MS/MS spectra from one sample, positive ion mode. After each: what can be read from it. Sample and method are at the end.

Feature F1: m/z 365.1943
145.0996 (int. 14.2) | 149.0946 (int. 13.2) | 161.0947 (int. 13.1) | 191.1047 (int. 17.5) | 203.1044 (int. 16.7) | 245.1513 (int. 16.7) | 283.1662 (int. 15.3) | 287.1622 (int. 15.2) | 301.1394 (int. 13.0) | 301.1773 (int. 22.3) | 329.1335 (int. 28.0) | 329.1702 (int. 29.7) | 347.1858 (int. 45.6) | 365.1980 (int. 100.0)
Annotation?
Mass differences fit CH2O2 + H2O to 301.1773. Small ions: 149.0946 C10H13O+. No formula scored well. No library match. Elutes at 7.0 min.

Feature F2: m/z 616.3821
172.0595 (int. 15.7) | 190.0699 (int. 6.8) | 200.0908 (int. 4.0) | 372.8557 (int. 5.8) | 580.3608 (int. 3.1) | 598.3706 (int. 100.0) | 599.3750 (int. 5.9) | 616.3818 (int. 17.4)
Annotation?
Mass differences fit H2O to 598.3706. Main product ions: 598.3706 C35H52NO7+, 172.0595 C7H10NO4+. Ion formula probably C35H54NO8+. Elutes at 6.7 min.

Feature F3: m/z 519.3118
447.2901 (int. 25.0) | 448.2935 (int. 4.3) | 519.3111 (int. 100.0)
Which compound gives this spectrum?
Tentatively CCCCCCCOCCOCCOCCOCCOCCOCCOCCOCCC(=O)O (C24H48O10, [M+Na]+). Elutes at 7.2 min.
Ranked candidates for C24H48O10 [M+Na]+: CCCCCCCOCCOCCOCCOCCOCCOCCOCCOCCC(=O)O (0.67); CC(O)COC(C)COC(C)COC(C)COC(C)COC(C)COC(C)COCCC(=O)O (0.05); other (0.28)

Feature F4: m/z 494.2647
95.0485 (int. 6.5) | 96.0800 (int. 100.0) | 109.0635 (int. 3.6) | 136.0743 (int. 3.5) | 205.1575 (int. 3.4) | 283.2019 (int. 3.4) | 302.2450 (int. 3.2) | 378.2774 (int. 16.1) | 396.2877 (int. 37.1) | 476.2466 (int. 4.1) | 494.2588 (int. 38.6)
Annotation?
Mass differences fit H3PO4 to 396.2877. Small ions: 96.0800 C6H10N+, 95.0485 C6H7O+. No formula scored well. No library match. Elutes at 6.8 min.

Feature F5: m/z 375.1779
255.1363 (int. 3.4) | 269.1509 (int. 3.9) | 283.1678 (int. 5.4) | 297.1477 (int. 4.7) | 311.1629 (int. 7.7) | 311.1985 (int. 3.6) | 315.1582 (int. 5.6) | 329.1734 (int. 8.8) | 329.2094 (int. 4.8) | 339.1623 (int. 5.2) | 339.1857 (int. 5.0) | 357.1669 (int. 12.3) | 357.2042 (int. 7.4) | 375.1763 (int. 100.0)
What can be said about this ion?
Mass differences fit H2O to 357.1669. Fragment formulas: 357.1669 C21H25O5+, 329.1734 C20H25O4+. Ion C21H27O6+, likely [M+H]+ of C21H26O6; structure open. Elutes at 6.6 min.

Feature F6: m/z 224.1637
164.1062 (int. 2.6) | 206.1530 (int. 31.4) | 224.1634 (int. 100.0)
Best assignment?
Mass differences fit H2O to 206.1530. Assigned ions: 206.1530 C13H20NO+, 164.1062 C10H14NO+. Ion C13H22NO2+, likely [M+H]+ of C13H21NO2; structure open. Elutes at 7.0 min.

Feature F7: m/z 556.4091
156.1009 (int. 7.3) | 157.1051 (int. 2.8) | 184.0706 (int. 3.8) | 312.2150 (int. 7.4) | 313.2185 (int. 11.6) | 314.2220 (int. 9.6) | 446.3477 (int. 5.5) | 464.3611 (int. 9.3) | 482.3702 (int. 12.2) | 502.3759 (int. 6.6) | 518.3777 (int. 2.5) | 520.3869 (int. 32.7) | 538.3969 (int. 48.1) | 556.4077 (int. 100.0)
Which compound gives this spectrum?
Mass differences fit H2O to 538.3969, 2 H2O to 520.3869, 3 H2O to 502.3759. Ion formula probably C31H56NO7+. What was isolated is the M+2 isotope of that ion. Elutes at 7.2 min.

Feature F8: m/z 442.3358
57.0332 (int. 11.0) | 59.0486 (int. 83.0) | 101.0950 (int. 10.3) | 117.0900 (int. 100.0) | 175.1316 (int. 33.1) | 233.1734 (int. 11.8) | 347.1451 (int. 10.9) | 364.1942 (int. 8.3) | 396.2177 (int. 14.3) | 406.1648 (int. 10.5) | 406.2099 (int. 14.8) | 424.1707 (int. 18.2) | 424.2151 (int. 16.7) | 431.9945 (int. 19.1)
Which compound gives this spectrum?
[M+NH4]+ of C21H44O8, probably PPG (7), CC(O)COC(C)COC(C)COC(C)COC(C)COC(C)COC(C)CO. Class: Organooxygen compounds. A better scan would help confirm this. Elutes at 6.5 min.
Ranked candidates for C21H44O8 [M+NH4]+: PPG (7), CC(O)COC(C)COC(C)COC(C)COC(C)COC(C)COC(C)CO (0.81); other (0.19)

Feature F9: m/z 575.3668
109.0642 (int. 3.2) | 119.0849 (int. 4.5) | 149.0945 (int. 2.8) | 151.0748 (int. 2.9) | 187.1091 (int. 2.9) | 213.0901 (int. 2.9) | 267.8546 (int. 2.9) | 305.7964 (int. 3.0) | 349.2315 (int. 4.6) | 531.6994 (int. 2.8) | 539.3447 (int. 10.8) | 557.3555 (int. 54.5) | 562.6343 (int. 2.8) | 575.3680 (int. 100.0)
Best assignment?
Mass differences fit H2O to 557.3555, 2 H2O to 539.3447. Ion formula probably C32H51N2O7+. A better scan would help confirm this. Elutes at 7.0 min.

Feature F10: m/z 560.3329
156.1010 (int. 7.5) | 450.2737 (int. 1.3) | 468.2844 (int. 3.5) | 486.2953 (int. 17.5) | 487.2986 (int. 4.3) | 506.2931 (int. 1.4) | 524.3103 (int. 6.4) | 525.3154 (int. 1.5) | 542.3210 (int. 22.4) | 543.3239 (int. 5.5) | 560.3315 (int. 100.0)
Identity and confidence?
Mass differences fit H2O to 542.3210, 2 H2O to 524.3103. Small ions: 156.1010 C8H14NO2+. No formula scored well. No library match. Elutes at 6.7 min.

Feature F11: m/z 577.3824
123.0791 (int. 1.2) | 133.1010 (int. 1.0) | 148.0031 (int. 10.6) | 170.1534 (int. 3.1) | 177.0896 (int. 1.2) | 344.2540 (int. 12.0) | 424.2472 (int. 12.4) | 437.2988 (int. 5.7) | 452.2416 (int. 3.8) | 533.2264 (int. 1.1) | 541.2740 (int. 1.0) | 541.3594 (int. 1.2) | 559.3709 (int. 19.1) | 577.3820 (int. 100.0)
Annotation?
Mass differences fit H2O to 559.3709. Small ions: 123.0791 C8H11O+. No formula scored well. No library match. Elutes at 6.8 min.

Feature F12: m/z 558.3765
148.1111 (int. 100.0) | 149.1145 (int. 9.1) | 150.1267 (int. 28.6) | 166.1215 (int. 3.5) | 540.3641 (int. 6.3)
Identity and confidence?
Ion formula probably C33H52NO6+. Another ion of the same compound would help confirm this. Elutes at 6.4 min.

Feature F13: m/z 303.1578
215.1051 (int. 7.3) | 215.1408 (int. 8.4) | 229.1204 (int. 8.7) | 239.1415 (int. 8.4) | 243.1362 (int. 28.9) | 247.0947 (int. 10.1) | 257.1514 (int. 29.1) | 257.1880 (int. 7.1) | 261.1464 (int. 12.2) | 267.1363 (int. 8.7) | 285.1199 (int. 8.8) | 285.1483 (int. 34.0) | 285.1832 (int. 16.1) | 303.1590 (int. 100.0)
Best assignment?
Mass differences fit C2H2O to 261.1464, CH2O2 to 257.1514, C4H8 to 247.0947, C2H4O2 to 243.1362. No formula scored well. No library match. Elutes at 6.7 min.

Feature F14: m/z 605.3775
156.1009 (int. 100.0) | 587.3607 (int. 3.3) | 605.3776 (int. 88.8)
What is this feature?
Ion formula probably C33H53N2O8+. A better scan would help confirm this. Elutes at 6.7 min.
Ranked candidates for C33H52N2O8 [M+H]+: CC(C)(C)OC(=O)N1CCCCC1CCOC(=O)C1C2C=CC(C2)C1C(=O)OCCC1CCCCN1C(=O)OC(C)(C)C (0.09); CC(OC(=O)C1C2C=CC(C2)C1C(=O)OC(C)C1CCCCN1C(=O)OC(C)(C)C)C1CCCCN1C(=O)OC(C)(C)C (0.05); other (0.86)

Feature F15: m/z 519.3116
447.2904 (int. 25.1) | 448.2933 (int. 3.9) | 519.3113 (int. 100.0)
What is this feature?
Ion C24H48NaO10+, likely [M+Na]+ of C24H48O10; structure open. Class: Carboxylic acids and derivatives. Elutes at 7.2 min.
Ranked candidates for C24H48O10 [M+Na]+: CC(O)COC(C)COC(C)COC(C)COC(C)COC(C)COC(C)COCCC(=O)O (0.22); CC(O)COC(C)COC(C)COC(C)COC(C)COC(C)COC(C)COC(C)C(=O)O (in silico) (0.04); CCCCCCCOCCOCCOCCOCCOCCOCCOCCOCCC(=O)O (0.03); CC(CO)OCC(C)OCC(C)OCC(C)OCC(C)OCC(C)OCC(C)OCCC(=O)O (in silico) (0.03); other (0.68)

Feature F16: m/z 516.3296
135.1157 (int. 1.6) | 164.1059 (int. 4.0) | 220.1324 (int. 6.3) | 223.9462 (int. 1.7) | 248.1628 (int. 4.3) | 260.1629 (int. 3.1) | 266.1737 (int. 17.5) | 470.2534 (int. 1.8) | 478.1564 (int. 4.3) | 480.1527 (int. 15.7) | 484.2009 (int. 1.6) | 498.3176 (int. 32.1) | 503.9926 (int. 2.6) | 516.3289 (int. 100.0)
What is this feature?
Mass differences fit H2O to 498.3176. Fragments: 498.3176 C30H44NO5+, 266.1737 C15H24NO3+, 260.1629 C16H22NO2+, 248.1628 C15H22NO2+, 220.1324 C13H18NO2+, 164.1059 C10H14NO+. Ion formula probably C30H46NO6+. Elutes at 6.5 min.

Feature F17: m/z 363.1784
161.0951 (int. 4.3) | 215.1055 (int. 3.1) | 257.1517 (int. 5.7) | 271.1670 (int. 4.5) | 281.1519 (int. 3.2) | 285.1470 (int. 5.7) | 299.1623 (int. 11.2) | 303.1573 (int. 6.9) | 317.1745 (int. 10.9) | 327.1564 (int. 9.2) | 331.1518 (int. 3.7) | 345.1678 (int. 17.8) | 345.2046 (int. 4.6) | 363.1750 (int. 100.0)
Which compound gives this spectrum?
Mass differences fit H2O to 345.1678, 2 H2O to 327.1564, C2H4O2 to 303.1573, CH2O2 + H2O to 299.1623. No formula scored well. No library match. Elutes at 6.5 min.

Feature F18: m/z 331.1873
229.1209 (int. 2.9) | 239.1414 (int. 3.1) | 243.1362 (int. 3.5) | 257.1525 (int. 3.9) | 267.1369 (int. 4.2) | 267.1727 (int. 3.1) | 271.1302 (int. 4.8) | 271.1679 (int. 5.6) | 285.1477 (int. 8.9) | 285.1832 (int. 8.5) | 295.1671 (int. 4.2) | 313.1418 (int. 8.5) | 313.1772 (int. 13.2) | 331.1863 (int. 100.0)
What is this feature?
Ion formula probably C20H27O4+. Elutes at 6.6 min.

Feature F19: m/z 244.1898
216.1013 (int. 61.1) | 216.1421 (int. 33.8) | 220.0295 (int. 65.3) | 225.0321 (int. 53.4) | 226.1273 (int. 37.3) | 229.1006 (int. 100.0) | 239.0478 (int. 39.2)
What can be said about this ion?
Ion formula probably C13H26NO3+. A better scan would help confirm this. Elutes at 6.4 min.

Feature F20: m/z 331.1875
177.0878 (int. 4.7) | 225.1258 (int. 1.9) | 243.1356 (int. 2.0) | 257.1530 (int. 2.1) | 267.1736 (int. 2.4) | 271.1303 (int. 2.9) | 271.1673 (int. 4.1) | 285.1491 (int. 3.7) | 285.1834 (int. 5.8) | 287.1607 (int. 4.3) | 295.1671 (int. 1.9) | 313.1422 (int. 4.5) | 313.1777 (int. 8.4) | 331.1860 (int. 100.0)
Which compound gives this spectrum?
No formula scored well. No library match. Elutes at 7.0 min.

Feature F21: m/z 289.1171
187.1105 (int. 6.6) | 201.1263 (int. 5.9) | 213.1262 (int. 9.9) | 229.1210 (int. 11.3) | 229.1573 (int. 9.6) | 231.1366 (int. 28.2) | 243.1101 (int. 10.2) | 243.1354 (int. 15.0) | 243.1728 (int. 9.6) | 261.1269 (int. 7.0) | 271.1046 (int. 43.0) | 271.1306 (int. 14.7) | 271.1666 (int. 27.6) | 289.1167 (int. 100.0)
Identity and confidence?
Mass differences fit CH2O2 to 243.1101. Composition C15H17N2O4+; not identified further. A better scan would help confirm this. Elutes at 6.6 min.

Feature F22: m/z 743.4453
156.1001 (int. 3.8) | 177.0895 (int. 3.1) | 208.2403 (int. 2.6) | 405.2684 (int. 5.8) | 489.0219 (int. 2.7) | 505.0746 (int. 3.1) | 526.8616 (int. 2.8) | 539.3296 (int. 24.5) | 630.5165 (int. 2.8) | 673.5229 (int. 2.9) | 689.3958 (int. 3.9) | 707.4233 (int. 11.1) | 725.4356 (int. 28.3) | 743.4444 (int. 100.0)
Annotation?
Mass differences fit 2 H2O to 707.4233. No formula scored well. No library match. Elutes at 6.9 min.

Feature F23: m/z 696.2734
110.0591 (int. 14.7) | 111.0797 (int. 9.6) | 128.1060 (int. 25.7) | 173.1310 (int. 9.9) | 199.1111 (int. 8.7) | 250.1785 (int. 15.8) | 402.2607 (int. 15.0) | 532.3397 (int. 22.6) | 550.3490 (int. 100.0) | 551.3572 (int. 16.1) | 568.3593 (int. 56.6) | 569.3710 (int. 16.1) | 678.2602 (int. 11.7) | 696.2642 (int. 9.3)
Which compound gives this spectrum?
Mass differences fit H2O to 678.2602. Small ions: 173.1310 C13H17+, 128.1060 C7H14NO+, 111.0797 C7H11O+, 110.0591 C6H8NO+. No formula scored well. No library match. Elutes at 7.0 min.

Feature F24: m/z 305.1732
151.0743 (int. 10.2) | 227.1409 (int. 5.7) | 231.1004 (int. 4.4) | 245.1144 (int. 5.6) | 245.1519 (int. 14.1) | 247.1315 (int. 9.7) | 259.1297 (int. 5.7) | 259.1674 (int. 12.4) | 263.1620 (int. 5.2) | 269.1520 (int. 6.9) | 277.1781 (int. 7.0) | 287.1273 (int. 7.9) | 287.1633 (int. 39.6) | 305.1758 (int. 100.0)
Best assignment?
Mass differences fit CO to 277.1781, 2 H2O to 269.1520, CH2O2 to 259.1674, C2H4O2 to 245.1519. Small ions: 151.0743 C9H11O2+. No formula scored well. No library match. Elutes at 6.5 min.

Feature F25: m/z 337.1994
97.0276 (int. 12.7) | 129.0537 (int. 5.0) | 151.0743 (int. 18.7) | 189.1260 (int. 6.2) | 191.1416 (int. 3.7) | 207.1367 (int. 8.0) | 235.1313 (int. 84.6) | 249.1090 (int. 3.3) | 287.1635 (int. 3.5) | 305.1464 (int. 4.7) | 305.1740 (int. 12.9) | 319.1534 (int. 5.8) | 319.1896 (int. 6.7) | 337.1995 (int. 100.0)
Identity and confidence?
Fragments: 235.1313 C14H19O3+, 207.1367 C13H19O2+, 189.1260 C13H17O+, 151.0743 C9H11O2+, 129.0537 C6H9O3+, 97.0276 C5H5O2+. Ion C19H29O5+, likely [M+H]+ of C19H28O5; structure open. Elutes at 6.4 min.

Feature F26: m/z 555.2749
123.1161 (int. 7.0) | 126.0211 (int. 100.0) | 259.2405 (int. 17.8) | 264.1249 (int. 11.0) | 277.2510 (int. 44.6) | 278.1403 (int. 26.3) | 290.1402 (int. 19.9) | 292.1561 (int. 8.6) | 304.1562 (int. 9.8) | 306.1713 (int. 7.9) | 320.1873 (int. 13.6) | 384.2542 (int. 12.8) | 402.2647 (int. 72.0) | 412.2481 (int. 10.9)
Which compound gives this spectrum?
Peaks explained: 402.2647 C21H40NO4S+, 126.0211 C2H8NO3S+. Ion C24H47N2O8S2+, likely [M+H]+ of C24H46N2O8S2; structure open. Elutes at 6.8 min.

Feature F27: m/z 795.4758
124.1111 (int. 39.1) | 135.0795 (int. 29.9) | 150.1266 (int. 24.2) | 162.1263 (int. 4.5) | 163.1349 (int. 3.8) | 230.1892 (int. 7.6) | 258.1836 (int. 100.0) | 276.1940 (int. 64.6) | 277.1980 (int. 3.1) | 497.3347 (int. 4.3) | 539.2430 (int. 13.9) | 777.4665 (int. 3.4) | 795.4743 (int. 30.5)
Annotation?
Small ions: 150.1266 C10H16N+, 135.0795 C9H11O+, 124.1111 C8H14N+. No formula scored well. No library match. Elutes at 6.7 min.

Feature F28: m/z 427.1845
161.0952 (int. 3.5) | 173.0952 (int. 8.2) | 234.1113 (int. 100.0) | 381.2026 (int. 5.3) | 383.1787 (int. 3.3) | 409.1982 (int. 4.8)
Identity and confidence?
Main product ions: 234.1113 C13H16NO3+, 173.0952 C12H13O+. Ion formula probably C23H27N2O6+. Elutes at 7.0 min.

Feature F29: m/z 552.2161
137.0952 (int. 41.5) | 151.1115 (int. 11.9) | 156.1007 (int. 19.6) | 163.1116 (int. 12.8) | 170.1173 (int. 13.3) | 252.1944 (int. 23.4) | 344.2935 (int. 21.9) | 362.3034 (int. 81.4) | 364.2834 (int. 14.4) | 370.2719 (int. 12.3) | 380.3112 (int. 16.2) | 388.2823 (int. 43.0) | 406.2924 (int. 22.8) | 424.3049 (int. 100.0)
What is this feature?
Small ions: 156.1007 C8H14NO2+, 137.0952 C9H13O+. No formula scored well. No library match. Elutes at 6.9 min.

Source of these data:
Source given for the study: environmental samples
MS platform: LTQ Orbitrap Elite
Run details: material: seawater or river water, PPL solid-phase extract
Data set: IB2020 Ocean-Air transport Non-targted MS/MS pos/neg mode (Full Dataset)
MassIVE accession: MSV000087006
